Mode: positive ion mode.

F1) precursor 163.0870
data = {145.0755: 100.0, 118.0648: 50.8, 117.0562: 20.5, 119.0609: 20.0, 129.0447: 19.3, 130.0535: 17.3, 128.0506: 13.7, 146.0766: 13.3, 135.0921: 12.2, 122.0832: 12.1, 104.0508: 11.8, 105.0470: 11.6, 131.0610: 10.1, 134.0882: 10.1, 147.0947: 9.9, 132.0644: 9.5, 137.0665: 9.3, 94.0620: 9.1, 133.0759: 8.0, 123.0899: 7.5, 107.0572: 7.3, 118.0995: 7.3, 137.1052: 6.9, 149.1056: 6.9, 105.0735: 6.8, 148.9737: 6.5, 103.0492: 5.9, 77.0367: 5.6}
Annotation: Likely formula C9H10N2O ([M+H]+, ion C9H11N2O+). Retention time: 1.4 min.
Peaks:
- 145.0755: C9H9N2+ (loss of H2O)
- 133.0759: C8H9N2+ (loss of CH2O)
- 131.0610: C8H7N2+ (loss of CH4O)
- 130.0535: C8H6N2+•
- 129.0447: C8H5N2+ (loss of CH6O)
- 128.0506: C9H6N+ (loss of H2O + NH3)
- 122.0832: C7H10N2+•
- 119.0609: C7H7N2+ (loss of C2H4O)
- 118.0648: C8H8N+ (loss of CH3NO)
- 117.0562: C8H7N+•

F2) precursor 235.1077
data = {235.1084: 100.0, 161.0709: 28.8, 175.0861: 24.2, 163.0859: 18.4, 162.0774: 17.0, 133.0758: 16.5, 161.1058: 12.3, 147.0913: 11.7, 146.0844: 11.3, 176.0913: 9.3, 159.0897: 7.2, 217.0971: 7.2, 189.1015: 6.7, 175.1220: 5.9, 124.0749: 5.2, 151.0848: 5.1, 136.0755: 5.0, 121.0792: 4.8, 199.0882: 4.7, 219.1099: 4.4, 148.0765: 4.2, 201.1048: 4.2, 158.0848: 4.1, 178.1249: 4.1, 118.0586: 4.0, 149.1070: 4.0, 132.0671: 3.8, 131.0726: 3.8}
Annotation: Likely formula C12H14N2O3 ([M+H]+, ion C12H15N2O3+). Retention time: 1.5 min.
Peaks:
- 235.1084: C12H15N2O3+ precursor
- 217.0971: C12H13N2O2+ (loss of H2O)
- 189.1015: C11H13N2O+ (loss of CH2O2)
- 175.0861: C10H11N2O+ (loss of C2H4O2)
- 163.0859: C9H11N2O+ (loss of C3H4O2)
- 162.0774: C9H10N2O+•
- 161.0709: C9H9N2O+ (loss of C3H6O2)
- 158.0848: C10H10N2+•
- 149.1070: C9H13N2+ (loss of C3H2O3)
- 148.0765: C9H10NO+ (loss of C3H5NO2)
- 146.0844: C9H10N2+•
- 136.0755: C8H10NO+ (loss of C4H5NO2)
- 133.0758: C8H9N2+
- 132.0671: C8H8N2+•
- 131.0726: C9H9N+•
- 124.0749: C7H10NO+

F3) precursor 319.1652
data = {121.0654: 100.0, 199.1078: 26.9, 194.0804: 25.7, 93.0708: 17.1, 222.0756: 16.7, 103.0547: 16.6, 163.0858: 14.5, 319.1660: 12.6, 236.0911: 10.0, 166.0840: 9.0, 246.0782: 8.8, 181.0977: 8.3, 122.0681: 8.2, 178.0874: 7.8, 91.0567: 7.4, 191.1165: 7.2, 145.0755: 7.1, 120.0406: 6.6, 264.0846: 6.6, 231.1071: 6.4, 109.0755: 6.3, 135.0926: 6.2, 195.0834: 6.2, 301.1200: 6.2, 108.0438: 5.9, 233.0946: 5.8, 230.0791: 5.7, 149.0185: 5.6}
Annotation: Best ion formula, uncertain: C17H23N2O4+. Retention time: 1.6 min.
Peaks:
- 319.1660: C17H23N2O4+ precursor
- 236.0911: C12H14NO4+ (loss of C5H9N)
- 222.0756: C11H12NO4+ (loss of C6H11N)
- 199.1078: C9H15N2O3+
- 194.0804: C10H12NO3+
- 191.1165: C11H15N2O+
- 181.0977: C9H13N2O2+
- 178.0874: C10H12NO2+
- 163.0858: C9H11N2O+
- 145.0755: C9H9N2+
- 121.0654: C8H9O+
- 109.0755: C6H9N2+
- 108.0438: C6H6NO+
- 103.0547: C8H7+
- 93.0708: C7H9+

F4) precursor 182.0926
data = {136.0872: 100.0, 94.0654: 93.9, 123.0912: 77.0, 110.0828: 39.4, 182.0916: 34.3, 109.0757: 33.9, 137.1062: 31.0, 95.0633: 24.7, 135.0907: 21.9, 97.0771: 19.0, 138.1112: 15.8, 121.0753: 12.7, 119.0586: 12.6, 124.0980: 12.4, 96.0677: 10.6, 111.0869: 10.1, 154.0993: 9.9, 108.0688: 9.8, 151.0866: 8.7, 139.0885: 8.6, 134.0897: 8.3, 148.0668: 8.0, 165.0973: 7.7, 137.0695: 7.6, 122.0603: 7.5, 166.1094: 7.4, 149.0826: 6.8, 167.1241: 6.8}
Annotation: Likely formula C8H11N3O2 ([M+H]+, ion C8H12N3O2+). Retention time: 1.4 min.
Peaks:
- 182.0916: C8H12N3O2+ precursor
- 136.0872: C7H10N3+ (loss of CH2O2)
- 123.0912: C7H11N2+ (loss of CHNO2)
- 122.0603: C7H8NO+ (loss of CH4N2O)
- 121.0753: C7H9N2+ (loss of CH3NO2)
- 109.0757: C6H9N2+ (loss of C2H3NO2)
- 97.0771: C5H9N2+ (loss of C3H3NO2)
- 94.0654: C6H8N+ (loss of C2H4N2O2)

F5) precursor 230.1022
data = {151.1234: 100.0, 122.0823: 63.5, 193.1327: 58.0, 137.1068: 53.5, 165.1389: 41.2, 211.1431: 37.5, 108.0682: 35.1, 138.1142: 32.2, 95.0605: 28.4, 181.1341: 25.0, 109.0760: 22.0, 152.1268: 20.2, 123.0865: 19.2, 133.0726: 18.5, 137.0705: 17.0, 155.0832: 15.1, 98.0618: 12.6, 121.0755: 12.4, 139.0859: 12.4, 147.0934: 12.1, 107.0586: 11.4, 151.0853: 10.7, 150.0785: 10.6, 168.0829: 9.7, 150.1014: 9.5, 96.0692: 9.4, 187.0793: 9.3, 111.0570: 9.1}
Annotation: Best ion formula, uncertain: C10H16NO5+. This scan alone may not settle the call. Some main peaks are unassigned, so the spectrum may be mixed. Retention time: 1.3 min.

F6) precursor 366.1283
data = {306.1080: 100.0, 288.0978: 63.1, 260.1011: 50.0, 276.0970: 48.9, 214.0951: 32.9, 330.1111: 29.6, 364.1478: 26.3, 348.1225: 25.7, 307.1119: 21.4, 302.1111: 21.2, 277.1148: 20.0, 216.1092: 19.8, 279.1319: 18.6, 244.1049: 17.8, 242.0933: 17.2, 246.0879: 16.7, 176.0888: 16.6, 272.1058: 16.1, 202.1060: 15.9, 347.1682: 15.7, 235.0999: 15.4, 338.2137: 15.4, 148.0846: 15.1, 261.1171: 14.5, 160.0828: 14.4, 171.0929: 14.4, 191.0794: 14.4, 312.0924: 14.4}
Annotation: Losses from the precursor: C2H4O2 to 306.1080, CH2O2 + H2O to 302.1111. Retention time: 1.3 min.

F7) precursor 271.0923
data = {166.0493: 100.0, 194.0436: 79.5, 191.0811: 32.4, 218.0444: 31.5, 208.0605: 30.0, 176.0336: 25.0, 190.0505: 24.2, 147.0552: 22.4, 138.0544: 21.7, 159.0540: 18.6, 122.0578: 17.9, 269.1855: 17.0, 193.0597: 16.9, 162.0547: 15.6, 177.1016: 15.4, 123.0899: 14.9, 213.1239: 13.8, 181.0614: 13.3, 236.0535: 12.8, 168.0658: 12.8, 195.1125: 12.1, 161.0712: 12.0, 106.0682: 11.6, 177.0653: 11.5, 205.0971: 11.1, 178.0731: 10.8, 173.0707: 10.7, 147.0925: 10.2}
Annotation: Likely formula C11H14N2O6 ([M+H]+, ion C11H15N2O6+). Retention time: 1.3 min.
Peaks:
- 236.0535: C11H10NO5+ (loss of H2O + NH3)
- 218.0444: C11H8NO4+ (loss of 2 H2O + NH3)
- 208.0605: C10H10NO4+ (loss of CH5NO2)
- 194.0436: C9H8NO4+ (loss of C2H7NO2)
- 193.0597: C9H9N2O3+ (loss of C2H6O3)
- 191.0811: C10H11N2O2+ (loss of CH4O4)
- 190.0505: C10H8NO3+ (loss of CH7NO3)
- 181.0614: C8H9N2O3+ (loss of C3H6O3)
- 178.0731: C9H10N2O2+•
- 177.0653: C9H9N2O2+ (loss of C2H6O4)
- 176.0336: C9H6NO3+ (loss of C2H9NO3)
- 173.0707: C10H9N2O+ (loss of CH6O5)
- 168.0658: C8H10NO3+
- 166.0493: C8H8NO3+
- 162.0547: C9H8NO2+
- 161.0712: C9H9N2O+
- 159.0540: C9H7N2O+
- 147.0552: C8H7N2O+
- 138.0544: C7H8NO2+

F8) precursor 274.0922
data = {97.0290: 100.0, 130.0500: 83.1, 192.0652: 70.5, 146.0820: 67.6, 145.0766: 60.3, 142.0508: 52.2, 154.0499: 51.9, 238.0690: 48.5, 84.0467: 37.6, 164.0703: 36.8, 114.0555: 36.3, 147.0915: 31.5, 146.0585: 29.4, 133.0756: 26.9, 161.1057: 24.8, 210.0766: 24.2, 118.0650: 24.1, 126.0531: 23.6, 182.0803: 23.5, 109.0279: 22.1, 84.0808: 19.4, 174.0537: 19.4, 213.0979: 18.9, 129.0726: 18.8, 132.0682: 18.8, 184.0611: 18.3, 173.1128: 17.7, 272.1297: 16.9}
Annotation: Best ion formula, uncertain: C11H16NO7+. Retention time: 1.3 min.
Peaks:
- 238.0690: C11H12NO5+ (loss of 2 H2O)
- 213.0979: C10H15NO4+•
- 210.0766: C10H12NO4+ (loss of CH2O2 + H2O)
- 192.0652: C10H10NO3+ (loss of CH6O4)
- 184.0611: C8H10NO4+ (loss of C3H6O3)
- 182.0803: C9H12NO3+ (loss of C2H4O4)
- 174.0537: C10H8NO2+
- 164.0703: C9H10NO2+
- 154.0499: C7H8NO3+
- 146.0820: C6H12NO3+
- 142.0508: C6H8NO3+
- 130.0500: C5H8NO3+
- 118.0650: C8H8N+
- 114.0555: C5H8NO2+
- 109.0279: C6H5O2+
- 97.0290: C5H5O2+
- 84.0808: C5H10N+
Candidates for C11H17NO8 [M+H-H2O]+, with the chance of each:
- O=C(O)C1CCC(=O)N1CC1(O)OCC(O)C(O)C1O (8%)
- N-Fructosyl pyroglutamate, O=C(O)C1CCC(=O)N1CC1(O)OC(CO)C(O)C1O (4%)
- not listed (88%)

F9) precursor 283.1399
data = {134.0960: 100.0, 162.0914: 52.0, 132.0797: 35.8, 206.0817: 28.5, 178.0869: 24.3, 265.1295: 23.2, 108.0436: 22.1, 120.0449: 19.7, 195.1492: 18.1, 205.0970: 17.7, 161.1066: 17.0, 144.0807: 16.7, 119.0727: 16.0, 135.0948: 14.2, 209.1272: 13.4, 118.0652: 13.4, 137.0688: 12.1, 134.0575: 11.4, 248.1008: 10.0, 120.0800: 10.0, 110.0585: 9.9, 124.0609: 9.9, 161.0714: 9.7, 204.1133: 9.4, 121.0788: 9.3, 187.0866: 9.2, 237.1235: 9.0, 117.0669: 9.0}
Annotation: Likely formula C12H18N4O4 ([M+H]+, ion C12H19N4O4+). Retention time: 1.3 min.
Peaks:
- 265.1295: C12H17N4O3+ (loss of H2O)
- 248.1008: C12H14N3O3+ (loss of H2O + NH3)
- 209.1272: C11H17N2O2+ (loss of CH2N2O2)
- 206.0817: C11H12NO3+ (loss of CH7N3O)
- 205.0970: C11H13N2O2+ (loss of CH6N2O2)
- 204.1133: C11H14N3O+ (loss of CH5NO3)
- 195.1492: C11H19N2O+ (loss of CN2O3)
- 187.0866: C11H11N2O+ (loss of CH8N2O3)
- 178.0869: C10H12NO2+
- 162.0914: C10H12NO+
- 161.1066: C10H13N2+
- 161.0714: C9H9N2O+
- 144.0807: C10H10N+
- 134.0960: C9H12N+
- 132.0797: C9H10N+
- 124.0609: C3H10NO4+
- 120.0800: C8H10N+
- 120.0449: C7H6NO+
- 119.0727: C8H9N+•
- 118.0652: C8H8N+
- 117.0669: C4H9N2O2+
- 108.0436: C6H6NO+

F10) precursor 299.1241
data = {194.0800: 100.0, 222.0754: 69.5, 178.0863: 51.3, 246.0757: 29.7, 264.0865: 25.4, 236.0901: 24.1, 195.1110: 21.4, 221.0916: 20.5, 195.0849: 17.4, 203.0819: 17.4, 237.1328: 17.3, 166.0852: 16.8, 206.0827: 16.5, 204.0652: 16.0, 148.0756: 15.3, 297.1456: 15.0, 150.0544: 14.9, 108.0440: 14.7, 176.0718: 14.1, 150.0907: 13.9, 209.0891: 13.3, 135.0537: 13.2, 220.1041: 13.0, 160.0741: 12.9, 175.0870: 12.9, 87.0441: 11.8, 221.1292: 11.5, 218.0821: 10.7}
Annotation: Best ion formula, uncertain: C13H19N2O6+. Retention time: 1.4 min.
Peaks:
- 264.0865: C13H14NO5+ (loss of H2O + NH3)
- 246.0757: C13H12NO4+ (loss of 2 H2O + NH3)
- 236.0901: C12H14NO4+ (loss of CH5NO2)
- 222.0754: C11H12NO4+ (loss of C2H7NO2)
- 221.1292: C12H17N2O2+ (loss of CH2O4)
- 221.0916: C11H13N2O3+ (loss of C2H6O3)
- 218.0821: C12H12NO3+ (loss of CH7NO3)
- 204.0652: C11H10NO3+ (loss of C2H9NO3)
- 203.0819: C11H11N2O2+ (loss of C2H8O4)
- 194.0800: C10H12NO3+
- 178.0863: C10H12NO2+
- 176.0718: C10H10NO2+
- 175.0870: C10H11N2O+
- 166.0852: C9H12NO2+
- 150.0907: C9H12NO+
- 150.0544: C8H8NO2+
- 148.0756: C9H10NO+
- 108.0440: C6H6NO+
- 87.0441: C4H7O2+

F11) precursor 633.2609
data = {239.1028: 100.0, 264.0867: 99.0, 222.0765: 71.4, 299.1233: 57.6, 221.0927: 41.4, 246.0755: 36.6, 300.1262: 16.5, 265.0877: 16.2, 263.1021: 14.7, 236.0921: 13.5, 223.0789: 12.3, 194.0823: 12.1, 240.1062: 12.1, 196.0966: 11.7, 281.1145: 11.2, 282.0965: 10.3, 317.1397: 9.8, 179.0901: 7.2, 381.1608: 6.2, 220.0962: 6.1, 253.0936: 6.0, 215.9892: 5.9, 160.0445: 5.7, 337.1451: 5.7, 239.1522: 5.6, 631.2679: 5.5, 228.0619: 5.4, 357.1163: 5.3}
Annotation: Best ion formula, uncertain: C26H41N4O14+. Retention time: 1.4 min.
Peaks:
- 381.1608: C13H25N4O9+
- 299.1233: C13H19N2O6+
- 282.0965: C13H16NO6+
- 281.1145: C13H17N2O5+
- 264.0867: C13H14NO5+
- 263.1021: C13H15N2O4+
- 246.0755: C13H12NO4+
- 239.1028: C11H15N2O4+
- 236.0921: C12H14NO4+
- 228.0619: C8H10N3O5+
- 222.0765: C11H12NO4+
- 221.0927: C11H13N2O3+
- 220.0962: C12H14NO3+
- 196.0966: C10H14NO3+
- 194.0823: C10H12NO3+

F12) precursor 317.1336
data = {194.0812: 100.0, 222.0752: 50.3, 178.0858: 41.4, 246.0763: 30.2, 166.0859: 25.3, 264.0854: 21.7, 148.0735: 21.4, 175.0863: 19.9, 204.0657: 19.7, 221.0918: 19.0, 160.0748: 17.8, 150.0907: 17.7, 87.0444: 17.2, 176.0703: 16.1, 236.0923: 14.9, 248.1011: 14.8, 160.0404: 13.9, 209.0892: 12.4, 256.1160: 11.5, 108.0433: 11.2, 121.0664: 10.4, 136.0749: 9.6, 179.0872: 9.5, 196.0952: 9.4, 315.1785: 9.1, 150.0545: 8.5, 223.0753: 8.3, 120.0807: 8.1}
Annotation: Best ion formula, uncertain: C13H21N2O7+. Retention time: 1.4 min.
Peaks:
- 264.0854: C13H14NO5+ (loss of 2 H2O + NH3)
- 256.1160: C12H18NO5+ (loss of CH3NO2)
- 246.0763: C13H12NO4+ (loss of H9NO3)
- 236.0923: C12H14NO4+ (loss of CH7NO3)
- 222.0752: C11H12NO4+ (loss of C2H9NO3)
- 221.0918: C11H13N2O3+ (loss of C2H8O4)
- 204.0657: C11H10NO3+
- 196.0952: C10H14NO3+
- 194.0812: C10H12NO3+
- 178.0858: C10H12NO2+
- 176.0703: C10H10NO2+
- 175.0863: C10H11N2O+
- 166.0859: C9H12NO2+
- 160.0748: C10H10NO+
- 160.0404: C9H6NO2+
- 150.0907: C9H12NO+
- 150.0545: C8H8NO2+
- 136.0749: C8H10NO+
- 120.0807: C8H10N+
- 108.0433: C6H6NO+
- 87.0444: C4H7O2+

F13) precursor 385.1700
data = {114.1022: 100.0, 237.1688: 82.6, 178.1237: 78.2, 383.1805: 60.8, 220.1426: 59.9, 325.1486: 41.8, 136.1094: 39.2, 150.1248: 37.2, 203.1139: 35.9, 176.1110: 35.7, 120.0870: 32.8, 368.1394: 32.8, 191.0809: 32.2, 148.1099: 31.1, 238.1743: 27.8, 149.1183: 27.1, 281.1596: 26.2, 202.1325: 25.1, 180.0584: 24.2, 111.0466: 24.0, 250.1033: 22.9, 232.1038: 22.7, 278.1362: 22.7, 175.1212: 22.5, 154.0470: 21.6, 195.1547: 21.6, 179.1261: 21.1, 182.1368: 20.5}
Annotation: Losses from the precursor: C2H4O2 to 325.1486. Retention time: 1.3 min.

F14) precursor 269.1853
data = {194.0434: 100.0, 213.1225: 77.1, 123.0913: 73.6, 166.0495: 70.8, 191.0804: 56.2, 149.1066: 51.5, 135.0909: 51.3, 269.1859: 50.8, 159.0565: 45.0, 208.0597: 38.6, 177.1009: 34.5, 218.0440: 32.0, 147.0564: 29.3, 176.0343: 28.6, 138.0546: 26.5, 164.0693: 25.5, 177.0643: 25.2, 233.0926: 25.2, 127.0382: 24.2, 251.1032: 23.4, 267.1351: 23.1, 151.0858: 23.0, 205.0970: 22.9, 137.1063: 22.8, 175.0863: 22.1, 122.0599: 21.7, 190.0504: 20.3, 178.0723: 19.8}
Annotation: Losses from the precursor: C4H8 to 213.1225. Low-mass fragments fit 123.0913 C7H11N2+. Retention time: 1.3 min.

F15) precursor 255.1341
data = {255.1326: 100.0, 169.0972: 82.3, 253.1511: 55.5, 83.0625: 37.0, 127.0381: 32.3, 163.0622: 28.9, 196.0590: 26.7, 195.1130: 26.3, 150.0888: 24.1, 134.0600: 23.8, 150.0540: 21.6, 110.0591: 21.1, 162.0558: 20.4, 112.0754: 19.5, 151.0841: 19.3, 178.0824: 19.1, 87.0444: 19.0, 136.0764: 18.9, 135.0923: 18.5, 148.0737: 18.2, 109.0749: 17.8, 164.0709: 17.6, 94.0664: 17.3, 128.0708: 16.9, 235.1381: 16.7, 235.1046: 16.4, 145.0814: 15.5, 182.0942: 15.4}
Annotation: Best ion formula, uncertain: C12H19N2O4+. Retention time: 1.5 min.
Peaks:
- 255.1326: C12H19N2O4+ precursor
- 196.0590: C9H10NO4+ (loss of C3H9N)
- 195.1130: C10H15N2O2+ (loss of C2H4O2)
- 182.0942: C10H14O3+•
- 169.0972: C8H13N2O2+ (loss of C4H6O2)
- 164.0709: C9H10NO2+ (loss of C3H9NO2)
- 163.0622: C9H9NO2+•
- 162.0558: C9H8NO2+ (loss of C3H11NO2)
- 150.0540: C8H8NO2+
- 136.0764: C8H10NO+
- 134.0600: C8H8NO+
- 128.0708: C6H10NO2+
- 127.0381: C6H7O3+
- 112.0754: C6H10NO+
- 110.0591: C6H8NO+
- 109.0749: C6H9N2+
- 87.0444: C4H7O2+

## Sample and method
Species: Solanum tuberosum
Instrument: maXis Impact
Sample metadata: material: potato tuber; flesh color: White; treatment: Chips; method: C18 reversed-phase, positive polarity, maXis Impact; strain: Russet Burbank
Project: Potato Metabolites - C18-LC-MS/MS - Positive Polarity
Keywords: Potato metabolites
